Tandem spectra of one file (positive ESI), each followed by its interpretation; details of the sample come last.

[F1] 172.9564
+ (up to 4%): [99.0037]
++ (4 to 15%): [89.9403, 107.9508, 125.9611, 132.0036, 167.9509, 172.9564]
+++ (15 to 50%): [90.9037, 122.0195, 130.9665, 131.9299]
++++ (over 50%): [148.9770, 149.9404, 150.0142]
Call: Likely inorganic or metal-containing ion. The spectrum may be mixed. Eluted at 6.1 min. Collision energy 35.

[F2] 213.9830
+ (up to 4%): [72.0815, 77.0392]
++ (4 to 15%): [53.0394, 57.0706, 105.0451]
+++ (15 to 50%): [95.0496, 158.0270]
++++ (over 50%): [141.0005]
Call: No formula scored well. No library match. The spectrum may be mixed. Eluted at 6.1 min. Collision energy 35.

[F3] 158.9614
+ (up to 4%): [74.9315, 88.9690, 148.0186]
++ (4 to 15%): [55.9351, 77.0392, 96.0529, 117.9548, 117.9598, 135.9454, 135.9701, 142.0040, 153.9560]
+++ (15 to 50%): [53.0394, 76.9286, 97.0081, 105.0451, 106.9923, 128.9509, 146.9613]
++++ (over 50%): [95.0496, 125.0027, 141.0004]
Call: No formula scored well. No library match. The spectrum may be mixed. Eluted at 6.1 min. Collision energy 35.

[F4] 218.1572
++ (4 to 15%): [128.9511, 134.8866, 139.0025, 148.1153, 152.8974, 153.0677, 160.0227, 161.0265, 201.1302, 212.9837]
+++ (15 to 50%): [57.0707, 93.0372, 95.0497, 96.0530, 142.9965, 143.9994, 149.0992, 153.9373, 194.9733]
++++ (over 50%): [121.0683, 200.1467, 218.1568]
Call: Losses from the precursor: H2O to 200.1467. Ion formula probably C11H24NOS+. The spectrum may be mixed. Eluted at 6.1 min. Collision energy 35.

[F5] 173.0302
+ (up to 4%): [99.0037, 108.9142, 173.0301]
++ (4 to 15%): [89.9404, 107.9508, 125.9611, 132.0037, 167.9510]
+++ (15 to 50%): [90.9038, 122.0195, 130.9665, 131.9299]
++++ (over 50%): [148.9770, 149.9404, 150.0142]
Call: Likely inorganic or metal-containing ion. A better scan would help confirm this. Eluted at 6.1 min. Collision energy 35.

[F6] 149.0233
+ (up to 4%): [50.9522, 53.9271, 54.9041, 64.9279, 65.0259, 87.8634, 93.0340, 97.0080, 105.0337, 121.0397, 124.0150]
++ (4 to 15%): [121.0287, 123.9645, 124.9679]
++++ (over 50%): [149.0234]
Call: Losses from the precursor: CO to 121.0287, CO2 to 105.0337. Ion formula probably C8H5O3+. Eluted at 6.2 min. Collision energy 35.

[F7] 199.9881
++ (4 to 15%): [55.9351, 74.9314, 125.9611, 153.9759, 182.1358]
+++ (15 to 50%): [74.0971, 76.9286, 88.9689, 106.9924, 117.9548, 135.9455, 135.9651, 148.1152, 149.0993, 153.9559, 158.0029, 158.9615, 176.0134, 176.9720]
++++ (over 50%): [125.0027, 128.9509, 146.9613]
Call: Likely inorganic or metal-containing ion. The spectrum may be mixed. Eluted at 6.2 min. Collision energy 35.

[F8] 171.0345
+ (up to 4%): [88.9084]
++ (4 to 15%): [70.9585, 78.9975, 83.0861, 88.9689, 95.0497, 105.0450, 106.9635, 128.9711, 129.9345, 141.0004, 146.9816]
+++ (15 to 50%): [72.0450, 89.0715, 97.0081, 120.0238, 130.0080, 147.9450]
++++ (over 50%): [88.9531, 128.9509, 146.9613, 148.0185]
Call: No formula scored well. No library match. The spectrum may be mixed. Eluted at 6.2 min. Collision energy 35.

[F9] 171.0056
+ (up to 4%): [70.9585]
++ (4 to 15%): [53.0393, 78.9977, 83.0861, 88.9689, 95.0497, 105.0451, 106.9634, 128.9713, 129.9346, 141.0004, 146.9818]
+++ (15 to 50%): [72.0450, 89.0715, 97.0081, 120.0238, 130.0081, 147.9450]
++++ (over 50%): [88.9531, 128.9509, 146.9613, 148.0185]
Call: Ion formula probably C8H4NaO3+. This ion alone may not settle the call. Much of the strong signal is not assigned to this ion. The spectrum may be mixed. Eluted at 6.2 min. Collision energy 35.

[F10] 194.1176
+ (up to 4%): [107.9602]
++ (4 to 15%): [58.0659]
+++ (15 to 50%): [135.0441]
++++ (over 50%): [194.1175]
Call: Losses from the precursor: C3H9N to 135.0441. [M]+ of C11H16NO2; best candidate, uncertain: (4-carboxyphenyl)methyl-trimethylazanium, C[N+](C)(C)Cc1ccc(C(=O)O)cc1. Eluted at 6.2 min. Collision energy 35.
Structure candidates for C11H16NO2 [M]+, most likely first: 58% (4-carboxyphenyl)methyl-trimethylazanium, C[N+](C)(C)Cc1ccc(C(=O)O)cc1; 6% (3-carboxyphenyl)methyl-trimethylazanium, C[N+](C)(C)Cc1cccc(C(=O)O)c1; 36% something else

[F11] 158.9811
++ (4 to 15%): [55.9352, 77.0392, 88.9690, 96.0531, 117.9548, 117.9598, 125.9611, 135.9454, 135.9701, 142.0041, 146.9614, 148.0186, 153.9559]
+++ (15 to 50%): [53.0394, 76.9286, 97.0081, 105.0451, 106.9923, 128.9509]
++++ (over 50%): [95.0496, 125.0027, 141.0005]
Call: No formula scored well. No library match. The spectrum may be mixed. Eluted at 6.2 min. Collision energy 35.

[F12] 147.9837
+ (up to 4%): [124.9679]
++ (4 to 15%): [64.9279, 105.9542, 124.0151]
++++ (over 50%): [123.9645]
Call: Likely inorganic or metal-containing ion. The spectrum may be mixed. Eluted at 6.2 min. Collision energy 35.

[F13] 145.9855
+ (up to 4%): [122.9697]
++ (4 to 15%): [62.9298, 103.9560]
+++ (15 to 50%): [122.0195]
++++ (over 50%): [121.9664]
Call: Likely inorganic or metal-containing ion. Eluted at 6.2 min. Collision energy 35.

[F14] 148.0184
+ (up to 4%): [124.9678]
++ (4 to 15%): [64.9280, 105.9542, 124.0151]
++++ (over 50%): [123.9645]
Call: Likely inorganic or metal-containing ion. The spectrum may be mixed. Eluted at 6.2 min. Collision energy 35.

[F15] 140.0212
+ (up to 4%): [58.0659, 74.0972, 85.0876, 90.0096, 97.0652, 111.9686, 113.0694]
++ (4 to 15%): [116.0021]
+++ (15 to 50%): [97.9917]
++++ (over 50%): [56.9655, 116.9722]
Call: Likely inorganic or metal-containing ion. The spectrum may be mixed. Eluted at 6.3 min. Collision energy 35.

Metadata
Instrument: Thermo Q Exactive HF hybrid Orbitrap
Run type: pooled QC
Sample metadata: material: Phytoplankton
Dataset: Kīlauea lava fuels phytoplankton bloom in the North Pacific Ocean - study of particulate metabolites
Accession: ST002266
